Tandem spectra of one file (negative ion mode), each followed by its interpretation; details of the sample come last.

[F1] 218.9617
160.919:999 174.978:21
Best ion formula, uncertain: C8H5Cl2O3-. This scan alone may not settle the call. Much of the strong signal is not assigned to this ion. tR 3317 s. Energy setting: 35.

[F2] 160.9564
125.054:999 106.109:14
The ion is C6H3Cl2O-. Possibly formed in the source. Much of the strong signal is not assigned to this ion. tR 3318 s. Energy setting: 35.

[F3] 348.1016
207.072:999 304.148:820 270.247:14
[M-H]- of C16H19N3O4S; a weak lead is Ampicillin, CC1(C)SC2C(NC(=O)C(N)c3ccccc3)C(=O)N2C1C(=O)O or something close to it. This scan alone may not settle the call. tR 3318 s. Energy setting: 35.
Possible structures for C16H19N3O4S [M-H]- (probability): 68% Ampicillin, CC1(C)SC2C(NC(=O)C(N)c3ccccc3)C(=O)N2C1C(=O)O | 3% Penicillin T, CC1(C)SC2C(NC(=O)Cc3ccc(N)cc3)C(=O)N2C1C(=O)O | 29% none of these

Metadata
Listed for the study as a whole: Jatropha curcas, blank sample
MS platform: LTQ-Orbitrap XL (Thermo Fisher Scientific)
Sample metadata: organism: Jatropha curcas; isolate: KDRI2022_SE15_JC0003; tissue: fruit
Study: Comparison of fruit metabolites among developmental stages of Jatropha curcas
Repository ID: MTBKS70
